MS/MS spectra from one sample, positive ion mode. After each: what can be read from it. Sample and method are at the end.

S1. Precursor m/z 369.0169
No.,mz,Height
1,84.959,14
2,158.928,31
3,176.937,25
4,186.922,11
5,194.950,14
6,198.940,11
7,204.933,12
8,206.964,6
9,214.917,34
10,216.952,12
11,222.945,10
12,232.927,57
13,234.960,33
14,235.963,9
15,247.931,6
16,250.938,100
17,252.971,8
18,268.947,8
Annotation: Likely inorganic or metal-containing ion. Estimated probability 0.80. Observed at 0.2 min.

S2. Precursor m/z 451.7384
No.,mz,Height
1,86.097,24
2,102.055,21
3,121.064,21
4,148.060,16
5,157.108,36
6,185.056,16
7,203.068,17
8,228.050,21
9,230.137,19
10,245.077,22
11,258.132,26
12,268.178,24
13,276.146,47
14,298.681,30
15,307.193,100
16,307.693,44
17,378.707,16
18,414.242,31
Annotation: Fragments with one fitting formula: 157.108 C6H13N4O+, 102.055 C4H8NO2+, 86.097 C5H12N+. Observed at 0.3 min.

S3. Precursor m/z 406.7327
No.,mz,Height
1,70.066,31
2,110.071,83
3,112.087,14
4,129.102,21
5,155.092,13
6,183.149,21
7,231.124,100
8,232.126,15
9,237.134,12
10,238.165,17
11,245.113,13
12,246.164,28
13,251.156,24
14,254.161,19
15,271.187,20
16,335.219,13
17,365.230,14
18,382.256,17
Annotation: Fragments with one fitting formula: 70.066 C4H8N+. Observed at 0.4 min.

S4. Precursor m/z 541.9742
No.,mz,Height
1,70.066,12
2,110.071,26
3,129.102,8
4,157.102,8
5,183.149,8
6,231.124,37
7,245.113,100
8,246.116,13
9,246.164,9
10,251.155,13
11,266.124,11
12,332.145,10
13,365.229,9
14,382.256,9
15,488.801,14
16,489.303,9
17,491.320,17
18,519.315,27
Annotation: Fragments with one fitting formula: 157.102 C12H13+, 129.102 C6H13N2O+, 70.066 C4H8N+. Observed at 0.4 min.

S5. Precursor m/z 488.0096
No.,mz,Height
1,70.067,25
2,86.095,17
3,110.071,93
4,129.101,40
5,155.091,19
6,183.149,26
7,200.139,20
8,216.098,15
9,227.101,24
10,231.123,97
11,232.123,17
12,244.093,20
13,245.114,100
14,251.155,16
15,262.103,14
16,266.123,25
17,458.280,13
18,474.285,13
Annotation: Fragments with one fitting formula: 110.071 C5H8N3+, 86.095 C5H12N+. Observed at 0.4 min.

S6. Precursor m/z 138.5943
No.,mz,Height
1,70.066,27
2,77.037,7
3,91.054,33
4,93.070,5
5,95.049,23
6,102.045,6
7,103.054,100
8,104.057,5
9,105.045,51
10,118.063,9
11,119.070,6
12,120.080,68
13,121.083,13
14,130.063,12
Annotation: Unknown. Observed at 0.4 min.

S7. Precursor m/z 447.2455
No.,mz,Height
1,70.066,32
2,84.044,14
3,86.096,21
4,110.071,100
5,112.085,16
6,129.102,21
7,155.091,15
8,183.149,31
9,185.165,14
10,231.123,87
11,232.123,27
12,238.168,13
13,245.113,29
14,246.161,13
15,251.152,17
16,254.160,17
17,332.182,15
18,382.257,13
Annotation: Fragments with one fitting formula: 86.096 C5H12N+, 84.044 C4H6NO+. Observed at 0.4 min.

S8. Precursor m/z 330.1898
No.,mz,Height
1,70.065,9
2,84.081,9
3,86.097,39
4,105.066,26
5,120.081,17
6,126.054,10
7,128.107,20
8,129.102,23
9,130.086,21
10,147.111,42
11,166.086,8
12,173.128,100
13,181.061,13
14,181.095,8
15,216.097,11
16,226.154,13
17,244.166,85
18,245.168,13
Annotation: Fragments with one fitting formula: 129.102 C6H13N2O+, 120.081 C8H10N+, 86.097 C5H12N+, 84.081 C5H10N+, 70.065 C4H8N+. Observed at 0.5 min.

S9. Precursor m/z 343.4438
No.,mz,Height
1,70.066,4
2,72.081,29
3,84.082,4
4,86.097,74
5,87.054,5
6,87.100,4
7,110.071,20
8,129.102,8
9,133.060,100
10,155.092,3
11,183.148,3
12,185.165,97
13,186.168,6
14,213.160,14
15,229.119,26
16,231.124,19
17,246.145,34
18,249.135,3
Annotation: Fragments with one fitting formula: 129.102 C6H13N2O+, 110.071 C5H8N3+, 86.097 C5H12N+, 72.081 C4H10N+. Observed at 0.5 min.

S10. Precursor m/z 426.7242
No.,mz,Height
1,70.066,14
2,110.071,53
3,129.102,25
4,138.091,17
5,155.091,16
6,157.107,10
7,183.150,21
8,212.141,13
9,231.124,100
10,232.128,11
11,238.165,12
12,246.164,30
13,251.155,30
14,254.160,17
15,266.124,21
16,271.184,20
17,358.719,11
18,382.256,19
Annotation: Fragments with one fitting formula: 70.066 C4H8N+. Observed at 0.5 min.

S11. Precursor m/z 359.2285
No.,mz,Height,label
1,70.064,10,
2,72.081,7,C4H10N+
3,84.043,15,
4,86.098,25,
5,110.070,21,
6,129.102,9,C6H13N2O+
7,130.050,84,C5H8NO3+
8,147.075,100,C5H11N2O3+
9,147.113,8,C6H15N2O2+
10,155.118,8,C8H15N2O+
11,165.100,8,
12,185.095,8,C13H13O+
13,185.165,27,C10H21N2O+
14,187.108,34,C8H15N2O3+
15,213.160,10,C11H21N2O2+
16,231.123,16,C11H19O5+
17,244.161,12,
18,246.145,15,C10H20N3O4+
Annotation: Likely formula C16H30N4O5 ([M+H]+, ion C16H31N4O5+). Estimated probability 0.76. Observed at 0.5 min.
Candidates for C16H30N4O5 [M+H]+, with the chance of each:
- Leu-Val-Gln, CC(C)CC(N)C(=O)NC(C(=O)NC(CCC(N)=O)C(=O)O)C(C)C 0.22
- Ile-Val-Gln, CCC(C)C(N)C(=O)NC(C(=O)NC(CCC(N)=O)C(=O)O)C(C)C 0.10
- Val-Ile-Gln, CCC(C)C(NC(=O)C(N)C(C)C)C(=O)NC(CCC(N)=O)C(=O)O 0.08
- Val-Leu-Gln, CC(C)CC(NC(=O)C(N)C(C)C)C(=O)NC(CCC(N)=O)C(=O)O 0.04
- none of these 0.56

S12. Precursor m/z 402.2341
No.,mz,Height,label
1,70.066,35,C4H8N+
2,84.045,15,C4H6NO+
3,110.071,65,C5H8N3+
4,112.086,18,C5H10N3+
5,129.101,30,C6H13N2O+
6,143.117,29,C7H15N2O+
7,171.114,17,
8,176.117,16,C10H14N3+
9,183.149,26,C10H19N2O+
10,226.157,15,
11,231.124,100,C11H19O5+
12,237.134,18,
13,246.163,37,
14,251.155,29,
15,254.161,27,
16,271.186,26,
17,308.686,14,
18,382.257,19,
Annotation: Likely formula C17H31N5O6 ([M+H]+, ion C17H32N5O6+). Estimated probability 0.74. Observed at 0.6 min.

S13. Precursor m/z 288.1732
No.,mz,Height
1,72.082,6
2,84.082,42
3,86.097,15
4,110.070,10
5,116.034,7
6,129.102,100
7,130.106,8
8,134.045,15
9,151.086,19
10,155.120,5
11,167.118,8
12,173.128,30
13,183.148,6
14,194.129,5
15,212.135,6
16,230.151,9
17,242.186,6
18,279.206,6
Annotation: Fragments with one fitting formula: 86.097 C5H12N+, 84.082 C5H10N+, 72.082 C4H10N+. Observed at 0.6 min.

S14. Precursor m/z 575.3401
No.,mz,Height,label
1,84.081,9,C5H10N+
2,129.102,100,C6H13N2O+
3,130.104,8,
4,173.128,48,C8H17N2O2+
5,201.124,32,C9H17N2O3+
6,225.161,8,C12H21N2O2+
7,233.114,8,
8,242.187,52,C12H24N3O2+
9,258.145,12,C11H20N3O4+
10,281.198,10,
11,325.222,9,
12,334.163,9,
13,343.234,34,C16H31N4O4+
14,357.215,11,
15,442.303,9,C21H40N5O5+
16,462.256,14,C19H36N5O8+
17,557.327,8,C25H45N6O8+ (H2O lost)
18,575.340,69,precursor
Annotation: Ion formula probably C25H47N6O9+. Estimated probability 0.85. Observed at 0.6 min.
Candidates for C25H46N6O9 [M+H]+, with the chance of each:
- CC(C)CC(N)C(=O)NC(C(=O)NC(CCCCN)C(=O)NC(C(=O)NC(CC(=O)O)C(=O)O)C(C)C)C(C)O 0.10
- CC(C)CC(NC(=O)C(CO)NC(=O)C(CC(=O)O)NC(=O)C(CC(C)C)NC(=O)C(N)CCCCN)C(=O)O (in silico) 0.04
- none of these 0.86

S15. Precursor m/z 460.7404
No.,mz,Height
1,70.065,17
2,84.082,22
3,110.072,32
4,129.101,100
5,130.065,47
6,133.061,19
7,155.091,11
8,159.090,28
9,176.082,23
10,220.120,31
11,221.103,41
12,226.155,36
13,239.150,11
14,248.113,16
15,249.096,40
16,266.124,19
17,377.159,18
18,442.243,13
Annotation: Fragments with one fitting formula: 130.065 C9H8N+, 70.065 C4H8N+. Observed at 0.7 min.

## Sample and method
Source given for the study: food metagenome
MS platform: maXis
Method: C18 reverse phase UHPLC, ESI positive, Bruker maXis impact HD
Setting: solid material, frozen
Material: Cheese_sheep_soft
Extract: ethanol-water (19:1)
Dataset: GFOP - Food - Beverage - Data set 1
Tags: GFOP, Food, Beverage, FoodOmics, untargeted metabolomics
